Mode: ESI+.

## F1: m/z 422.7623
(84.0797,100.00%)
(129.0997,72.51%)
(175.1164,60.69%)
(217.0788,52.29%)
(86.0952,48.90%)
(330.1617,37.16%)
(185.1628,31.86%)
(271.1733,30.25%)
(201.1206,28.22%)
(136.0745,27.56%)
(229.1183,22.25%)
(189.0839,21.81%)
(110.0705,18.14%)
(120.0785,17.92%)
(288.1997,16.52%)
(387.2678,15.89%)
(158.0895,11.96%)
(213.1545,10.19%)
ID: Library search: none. No confident formula. Fragments with one fitting formula: 86.0952 C5H12N+, 84.0797 C5H10N+. Often a marker: 86.0952 (leucine or isoleucine immonium), 84.0797 (lysine or pipecolate immonium); isomers are possible. Elutes at 2.6 min.

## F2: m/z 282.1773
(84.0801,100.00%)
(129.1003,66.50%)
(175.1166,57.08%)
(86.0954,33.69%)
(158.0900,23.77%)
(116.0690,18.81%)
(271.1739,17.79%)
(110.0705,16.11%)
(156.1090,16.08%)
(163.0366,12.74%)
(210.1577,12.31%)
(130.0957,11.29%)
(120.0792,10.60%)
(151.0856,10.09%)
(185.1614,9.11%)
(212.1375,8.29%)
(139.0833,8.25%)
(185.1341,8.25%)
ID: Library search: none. No confident formula. Fragments with one fitting formula: 130.0957 C5H12N3O+, 116.0690 C5H10NO2+, 86.0954 C5H12N+, 84.0801 C5H10N+. Often a marker: 86.0954 (leucine or isoleucine immonium), 84.0801 (lysine or pipecolate immonium); isomers are possible. Elutes at 2.6 min.

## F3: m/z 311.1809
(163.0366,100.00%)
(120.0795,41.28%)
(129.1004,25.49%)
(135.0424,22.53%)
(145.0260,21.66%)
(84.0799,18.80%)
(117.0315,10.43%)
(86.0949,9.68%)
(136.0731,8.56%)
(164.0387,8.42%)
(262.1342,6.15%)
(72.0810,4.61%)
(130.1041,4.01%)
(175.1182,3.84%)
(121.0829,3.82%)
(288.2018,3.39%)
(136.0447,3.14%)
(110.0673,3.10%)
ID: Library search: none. No confident formula. Fragments with one fitting formula: 86.0949 C5H12N+, 84.0799 C5H10N+. Often a marker: 84.0799 (lysine or pipecolate immonium); isomers are possible. Elutes at 2.6 min.

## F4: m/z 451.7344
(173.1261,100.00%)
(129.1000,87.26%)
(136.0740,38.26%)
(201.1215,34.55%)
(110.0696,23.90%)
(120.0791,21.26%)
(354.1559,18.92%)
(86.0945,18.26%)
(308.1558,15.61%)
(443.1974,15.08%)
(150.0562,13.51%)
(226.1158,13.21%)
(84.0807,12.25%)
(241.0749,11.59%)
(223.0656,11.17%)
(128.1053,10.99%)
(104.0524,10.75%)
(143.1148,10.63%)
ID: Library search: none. No confident formula. Fragments with one fitting formula: 84.0807 C5H10N+. Elutes at 2.6 min.

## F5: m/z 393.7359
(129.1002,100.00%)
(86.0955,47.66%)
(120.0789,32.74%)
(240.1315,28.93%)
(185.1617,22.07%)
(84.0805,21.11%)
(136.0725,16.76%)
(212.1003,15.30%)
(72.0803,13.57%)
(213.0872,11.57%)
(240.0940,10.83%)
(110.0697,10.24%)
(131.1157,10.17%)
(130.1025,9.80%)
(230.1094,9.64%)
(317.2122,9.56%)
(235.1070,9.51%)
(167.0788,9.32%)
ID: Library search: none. No confident formula. Fragments with one fitting formula: 86.0955 C5H12N+, 84.0805 C5H10N+, 72.0803 C4H10N+. Often a marker: 86.0955 (leucine or isoleucine immonium), 84.0805 (lysine or pipecolate immonium); isomers are possible. Elutes at 2.6 min.

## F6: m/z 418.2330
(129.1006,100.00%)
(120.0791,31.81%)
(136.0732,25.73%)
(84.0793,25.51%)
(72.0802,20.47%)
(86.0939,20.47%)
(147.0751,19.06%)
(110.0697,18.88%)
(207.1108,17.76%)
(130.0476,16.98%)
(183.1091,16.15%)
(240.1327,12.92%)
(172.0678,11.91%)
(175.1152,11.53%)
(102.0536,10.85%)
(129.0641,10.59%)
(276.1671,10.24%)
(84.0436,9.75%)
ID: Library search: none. No confident formula. Fragments with one fitting formula: 147.0751 C5H11N2O3+, 102.0536 C4H8NO2+, 84.0793 C5H10N+, 72.0802 C4H10N+. Often a marker: 84.0793 (lysine or pipecolate immonium); isomers are possible. Elutes at 2.7 min.

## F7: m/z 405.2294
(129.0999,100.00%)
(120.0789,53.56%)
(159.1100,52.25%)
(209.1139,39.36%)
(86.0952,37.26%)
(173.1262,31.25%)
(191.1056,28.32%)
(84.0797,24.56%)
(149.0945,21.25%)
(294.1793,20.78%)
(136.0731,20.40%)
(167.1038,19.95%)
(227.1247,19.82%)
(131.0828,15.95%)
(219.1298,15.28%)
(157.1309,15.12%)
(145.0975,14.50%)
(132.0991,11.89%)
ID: C17H33N4O7+; most likely C17H32N4O7 as [M+H]+. No structure assigned. Likely class: Polypeptides. A better scan would help confirm this. (p = 0.92). Elutes at 2.7 min.
Chance of each structure for C17H32N4O7 [M+H]+: CC(C)CC(NC(=O)C(CO)NC(=O)C(NC(=O)C(N)CO)C(C)C)C(=O)O (in silico) 0.14; CCC(C)C(NC(=O)C(CO)NC(=O)C(NC(=O)C(N)CO)C(C)C)C(=O)O (in silico) 0.05; other 0.81
Assigned peaks: 84.0797 = C5H10N+; 86.0952 = C5H12N+; 145.0975 = C6H13N2O2+; 149.0945 = C10H13O+; 173.1262 = C8H17N2O2+; 191.1056 = C12H15O2+; 209.1139 = C7H17N2O5+; 294.1793 = C15H24N3O3+

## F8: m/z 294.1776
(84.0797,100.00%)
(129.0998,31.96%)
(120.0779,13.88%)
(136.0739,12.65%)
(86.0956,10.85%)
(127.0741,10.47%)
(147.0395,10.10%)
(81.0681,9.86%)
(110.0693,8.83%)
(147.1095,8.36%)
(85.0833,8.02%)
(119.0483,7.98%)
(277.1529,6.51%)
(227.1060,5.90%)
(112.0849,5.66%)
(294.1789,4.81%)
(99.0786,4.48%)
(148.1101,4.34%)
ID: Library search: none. No confident formula. Fragments with one fitting formula: 86.0956 C5H12N+, 84.0797 C5H10N+. Often a marker: 84.0797 (lysine or pipecolate immonium); isomers are possible. Elutes at 2.7 min.

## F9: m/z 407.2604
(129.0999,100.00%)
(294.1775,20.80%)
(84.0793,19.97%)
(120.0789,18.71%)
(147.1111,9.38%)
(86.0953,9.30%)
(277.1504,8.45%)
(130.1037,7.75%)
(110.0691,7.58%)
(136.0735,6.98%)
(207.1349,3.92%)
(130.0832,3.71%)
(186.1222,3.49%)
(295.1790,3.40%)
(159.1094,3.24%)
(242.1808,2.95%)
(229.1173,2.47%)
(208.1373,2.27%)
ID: Ion formula probably C21H35N4O4+. A better scan would help confirm this. Elutes at 2.7 min.

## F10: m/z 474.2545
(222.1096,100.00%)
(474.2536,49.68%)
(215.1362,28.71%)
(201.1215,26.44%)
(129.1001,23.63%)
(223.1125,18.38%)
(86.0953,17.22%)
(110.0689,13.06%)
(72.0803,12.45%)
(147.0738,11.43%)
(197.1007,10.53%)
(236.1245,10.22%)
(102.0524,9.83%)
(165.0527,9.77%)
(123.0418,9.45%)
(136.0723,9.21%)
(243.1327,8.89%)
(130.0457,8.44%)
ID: [M+H]+ of C25H35N3O6, probably Di-dihydrocaffeoyl spermidine, O=C(CCc1ccc(O)c(O)c1)NCCCCNCCCNC(=O)CCc1ccc(O)c(O)c1. A better scan would help confirm this. (p = 0.75). Elutes at 2.7 min.
Chance of each structure for C25H35N3O6 [M+H]+: Di-dihydrocaffeoyl spermidine, O=C(CCc1ccc(O)c(O)c1)NCCCCNCCCNC(=O)CCc1ccc(O)c(O)c1 0.75; NCCCCN(CCCNC(=O)CCc1ccc(O)c(O)c1)C(=O)CCc1ccc(O)c(O)c1 0.05; NCCCNCCCCN(C(=O)CCc1ccc(O)c(O)c1)C(=O)CCc1ccc(O)c(O)c1 0.03; NCCCN(CCCCNC(=O)CCc1ccc(O)c(O)c1)C(=O)CCc1ccc(O)c(O)c1 0.03; other 0.14
Assigned peaks: 72.0803 = C4H10N+; 86.0953 = C5H12N+; 197.1007 = C7H17O6+; 201.1215 = C9H17N2O3+; 215.1362 = C10H19N2O3+; 222.1096 = C12H16NO3+ (piece *CCCNC(=O)CCc1ccc(O)c(O)c1); 243.1327 = C11H19N2O4+; 474.2536 = C25H36N3O6+ (precursor)

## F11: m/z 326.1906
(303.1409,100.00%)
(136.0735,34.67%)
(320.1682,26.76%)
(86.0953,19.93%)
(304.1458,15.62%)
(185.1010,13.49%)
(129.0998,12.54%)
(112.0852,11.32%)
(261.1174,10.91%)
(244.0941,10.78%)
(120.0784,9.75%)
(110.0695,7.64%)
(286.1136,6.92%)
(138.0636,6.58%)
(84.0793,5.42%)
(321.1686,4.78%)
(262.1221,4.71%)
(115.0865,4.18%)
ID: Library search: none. No confident formula. Fragments with one fitting formula: 86.0953 C5H12N+, 84.0793 C5H10N+. Often a marker: 86.0953 (leucine or isoleucine immonium); isomers are possible. Elutes at 2.8 min.

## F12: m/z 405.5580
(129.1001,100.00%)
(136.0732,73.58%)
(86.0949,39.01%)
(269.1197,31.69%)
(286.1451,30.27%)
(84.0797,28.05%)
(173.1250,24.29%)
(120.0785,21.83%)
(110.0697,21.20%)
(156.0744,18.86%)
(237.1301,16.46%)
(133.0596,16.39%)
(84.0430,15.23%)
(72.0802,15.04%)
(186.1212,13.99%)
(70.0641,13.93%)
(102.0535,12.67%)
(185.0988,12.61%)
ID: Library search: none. No confident formula. Fragments with one fitting formula: 102.0535 C4H8NO2+, 86.0949 C5H12N+, 84.0797 C5H10N+, 72.0802 C4H10N+, 70.0641 C4H8N+. Often a marker: 86.0949 (leucine or isoleucine immonium), 84.0797 (lysine or pipecolate immonium); isomers are possible. Elutes at 2.8 min.

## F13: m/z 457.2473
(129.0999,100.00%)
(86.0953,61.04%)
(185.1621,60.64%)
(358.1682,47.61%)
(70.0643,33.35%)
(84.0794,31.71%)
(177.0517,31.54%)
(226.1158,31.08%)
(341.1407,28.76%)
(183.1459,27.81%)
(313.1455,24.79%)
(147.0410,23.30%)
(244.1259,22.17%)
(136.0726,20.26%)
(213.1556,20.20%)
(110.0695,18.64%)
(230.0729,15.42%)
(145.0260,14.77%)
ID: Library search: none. No confident formula. Fragments with one fitting formula: 86.0953 C5H12N+, 84.0794 C5H10N+, 70.0643 C4H8N+. Often a marker: 86.0953 (leucine or isoleucine immonium), 84.0794 (lysine or pipecolate immonium), 70.0643 (proline immonium); isomers are possible. Elutes at 2.8 min.

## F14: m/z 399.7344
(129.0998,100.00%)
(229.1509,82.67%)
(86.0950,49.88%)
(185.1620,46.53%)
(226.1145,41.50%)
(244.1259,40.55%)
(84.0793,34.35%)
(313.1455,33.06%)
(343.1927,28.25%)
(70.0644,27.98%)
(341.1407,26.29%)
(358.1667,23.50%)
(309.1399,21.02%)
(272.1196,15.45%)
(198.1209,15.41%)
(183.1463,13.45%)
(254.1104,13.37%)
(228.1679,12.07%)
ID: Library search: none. No confident formula. Fragments with one fitting formula: 86.0950 C5H12N+, 84.0793 C5H10N+, 70.0644 C4H8N+. Often a marker: 86.0950 (leucine or isoleucine immonium), 84.0793 (lysine or pipecolate immonium), 70.0644 (proline immonium); isomers are possible. Elutes at 2.8 min.

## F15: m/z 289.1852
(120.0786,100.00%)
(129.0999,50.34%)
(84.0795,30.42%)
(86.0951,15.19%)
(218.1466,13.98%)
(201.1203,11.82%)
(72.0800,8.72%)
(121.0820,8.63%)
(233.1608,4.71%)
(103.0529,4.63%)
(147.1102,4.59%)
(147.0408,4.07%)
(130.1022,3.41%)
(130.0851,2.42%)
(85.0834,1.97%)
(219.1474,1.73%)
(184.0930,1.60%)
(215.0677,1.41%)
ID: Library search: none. No confident formula. Fragments with one fitting formula: 86.0951 C5H12N+, 84.0795 C5H10N+, 72.0800 C4H10N+. Often a marker: 86.0951 (leucine or isoleucine immonium), 84.0795 (lysine or pipecolate immonium); isomers are possible. Elutes at 2.8 min.

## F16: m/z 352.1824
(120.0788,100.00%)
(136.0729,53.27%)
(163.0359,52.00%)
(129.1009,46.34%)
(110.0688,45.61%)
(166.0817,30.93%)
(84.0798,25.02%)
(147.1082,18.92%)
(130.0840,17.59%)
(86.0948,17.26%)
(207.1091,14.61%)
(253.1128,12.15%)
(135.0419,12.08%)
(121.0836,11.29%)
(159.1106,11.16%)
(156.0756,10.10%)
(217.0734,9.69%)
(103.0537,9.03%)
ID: C17H26N3O5+; most likely C17H25N3O5 as [M+H]+. No structure assigned. A better scan would help confirm this. (p = 0.82). Elutes at 2.8 min.
Chance of each structure for C17H25N3O5 [M+H]+: Val-Ser-Phe, CC(C)C(N)C(=O)NC(CO)C(=O)NC(Cc1ccccc1)C(=O)O 0.45; other 0.55
Assigned peaks: 84.0798 = C5H10N+; 86.0948 = C5H12N+; 103.0537 = C8H7+; 156.0756 = C6H10N3O2+; 159.1106 = C7H15N2O2+; 166.0817 = C4H12N3O4+

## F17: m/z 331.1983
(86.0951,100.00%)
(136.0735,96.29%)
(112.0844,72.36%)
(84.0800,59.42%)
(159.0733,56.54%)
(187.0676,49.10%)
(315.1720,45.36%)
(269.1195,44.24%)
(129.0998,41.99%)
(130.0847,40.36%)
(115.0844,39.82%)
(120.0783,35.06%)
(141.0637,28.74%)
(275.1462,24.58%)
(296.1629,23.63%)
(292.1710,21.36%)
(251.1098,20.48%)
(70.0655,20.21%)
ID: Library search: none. No confident formula. Fragments with one fitting formula: 86.0951 C5H12N+, 84.0800 C5H10N+, 70.0655 C4H8N+. Often a marker: 86.0951 (leucine or isoleucine immonium), 84.0800 (lysine or pipecolate immonium), 70.0655 (proline immonium); isomers are possible. Elutes at 2.8 min.

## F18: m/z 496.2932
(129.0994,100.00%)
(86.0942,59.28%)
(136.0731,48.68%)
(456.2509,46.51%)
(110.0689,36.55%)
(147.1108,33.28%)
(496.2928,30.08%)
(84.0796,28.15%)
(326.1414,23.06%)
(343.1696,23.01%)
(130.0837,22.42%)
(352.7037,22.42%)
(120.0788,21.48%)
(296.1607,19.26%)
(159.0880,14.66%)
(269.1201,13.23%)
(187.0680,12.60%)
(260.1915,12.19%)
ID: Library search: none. No confident formula. Fragments with one fitting formula: 147.1108 C6H15N2O2+, 84.0796 C5H10N+. Often a marker: 84.0796 (lysine or pipecolate immonium); isomers are possible. Elutes at 2.8 min.

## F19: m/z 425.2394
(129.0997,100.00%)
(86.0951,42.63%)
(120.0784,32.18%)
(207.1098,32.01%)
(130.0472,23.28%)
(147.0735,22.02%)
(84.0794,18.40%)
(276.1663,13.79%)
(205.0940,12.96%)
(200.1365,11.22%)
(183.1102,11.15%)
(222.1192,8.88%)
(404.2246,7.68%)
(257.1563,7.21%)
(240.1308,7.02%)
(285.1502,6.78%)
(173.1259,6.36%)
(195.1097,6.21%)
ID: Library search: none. No confident formula. Fragments with one fitting formula: 86.0951 C5H12N+, 84.0794 C5H10N+. Often a marker: 86.0951 (leucine or isoleucine immonium), 84.0794 (lysine or pipecolate immonium); isomers are possible. Elutes at 2.9 min.

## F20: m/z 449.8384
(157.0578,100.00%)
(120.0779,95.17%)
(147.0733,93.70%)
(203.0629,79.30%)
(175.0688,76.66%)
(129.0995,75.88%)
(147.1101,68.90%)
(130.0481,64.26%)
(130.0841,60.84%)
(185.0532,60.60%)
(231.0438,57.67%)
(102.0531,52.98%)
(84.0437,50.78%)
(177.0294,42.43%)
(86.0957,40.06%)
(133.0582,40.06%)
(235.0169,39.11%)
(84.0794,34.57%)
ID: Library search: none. No confident formula. Fragments with one fitting formula: 102.0531 C4H8NO2+, 86.0957 C5H12N+, 84.0794 C5H10N+, 84.0437 C4H6NO+. Often a marker: 86.0957 (leucine or isoleucine immonium), 84.0794 (lysine or pipecolate immonium), 84.0437 (glutamate or glutamine fragment); isomers are possible. Elutes at 2.9 min.

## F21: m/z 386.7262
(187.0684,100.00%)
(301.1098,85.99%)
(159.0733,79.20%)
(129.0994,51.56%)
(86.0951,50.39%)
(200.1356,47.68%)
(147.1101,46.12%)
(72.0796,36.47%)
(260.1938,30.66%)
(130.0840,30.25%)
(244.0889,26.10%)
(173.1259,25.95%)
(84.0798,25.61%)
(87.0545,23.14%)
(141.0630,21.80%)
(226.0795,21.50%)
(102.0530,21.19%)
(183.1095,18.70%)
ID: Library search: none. No confident formula. Fragments with one fitting formula: 102.0530 C4H8NO2+, 87.0545 C3H7N2O+, 86.0951 C5H12N+, 84.0798 C5H10N+, 72.0796 C4H10N+. Often a marker: 86.0951 (leucine or isoleucine immonium), 84.0798 (lysine or pipecolate immonium); isomers are possible. Elutes at 2.9 min.

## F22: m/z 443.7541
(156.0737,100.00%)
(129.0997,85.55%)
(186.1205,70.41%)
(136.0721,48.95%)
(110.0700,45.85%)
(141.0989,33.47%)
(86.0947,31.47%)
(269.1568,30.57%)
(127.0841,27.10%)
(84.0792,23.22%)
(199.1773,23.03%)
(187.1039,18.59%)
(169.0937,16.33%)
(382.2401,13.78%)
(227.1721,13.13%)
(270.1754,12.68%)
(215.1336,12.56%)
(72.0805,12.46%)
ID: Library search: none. No confident formula. Fragments with one fitting formula: 86.0947 C5H12N+, 84.0792 C5H10N+, 72.0805 C4H10N+. Often a marker: 86.0947 (leucine or isoleucine immonium), 84.0792 (lysine or pipecolate immonium); isomers are possible. Elutes at 2.9 min.

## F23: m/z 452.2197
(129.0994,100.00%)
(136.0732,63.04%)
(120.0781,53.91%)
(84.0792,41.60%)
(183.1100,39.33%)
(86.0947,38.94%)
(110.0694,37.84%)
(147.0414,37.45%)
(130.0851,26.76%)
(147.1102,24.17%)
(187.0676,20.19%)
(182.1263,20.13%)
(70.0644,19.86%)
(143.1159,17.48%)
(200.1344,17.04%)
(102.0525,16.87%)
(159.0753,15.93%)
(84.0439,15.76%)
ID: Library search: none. No confident formula. Fragments with one fitting formula: 86.0947 C5H12N+, 84.0792 C5H10N+, 84.0439 C4H6NO+, 70.0644 C4H8N+. Often a marker: 86.0947 (leucine or isoleucine immonium), 84.0792 (lysine or pipecolate immonium), 84.0439 (glutamate or glutamine fragment); isomers are possible. Elutes at 2.9 min.

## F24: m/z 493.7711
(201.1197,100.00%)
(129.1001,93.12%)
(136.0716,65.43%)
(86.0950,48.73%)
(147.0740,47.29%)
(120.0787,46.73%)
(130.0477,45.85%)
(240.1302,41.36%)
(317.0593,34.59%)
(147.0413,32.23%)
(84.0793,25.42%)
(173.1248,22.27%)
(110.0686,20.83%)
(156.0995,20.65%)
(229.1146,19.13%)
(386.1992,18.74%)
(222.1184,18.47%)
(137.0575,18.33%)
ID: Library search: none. No confident formula. Fragments with one fitting formula: 86.0950 C5H12N+, 84.0793 C5H10N+. Often a marker: 86.0950 (leucine or isoleucine immonium), 84.0793 (lysine or pipecolate immonium); isomers are possible. Elutes at 3.0 min.

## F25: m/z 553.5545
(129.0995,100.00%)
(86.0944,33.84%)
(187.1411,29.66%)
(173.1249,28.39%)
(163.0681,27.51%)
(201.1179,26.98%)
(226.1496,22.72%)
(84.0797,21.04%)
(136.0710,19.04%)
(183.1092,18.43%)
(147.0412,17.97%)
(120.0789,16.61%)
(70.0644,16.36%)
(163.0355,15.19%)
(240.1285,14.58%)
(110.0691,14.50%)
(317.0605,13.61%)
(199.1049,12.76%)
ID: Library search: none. No confident formula. Fragments with one fitting formula: 84.0797 C5H10N+, 70.0644 C4H8N+. Often a marker: 84.0797 (lysine or pipecolate immonium), 70.0644 (proline immonium); isomers are possible. Elutes at 3.0 min.

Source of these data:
Source: Solanum tuberosum
Acquired on: maXis
Preparation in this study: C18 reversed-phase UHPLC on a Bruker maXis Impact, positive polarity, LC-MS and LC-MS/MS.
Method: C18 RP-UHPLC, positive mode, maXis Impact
Title: Food potato 2018
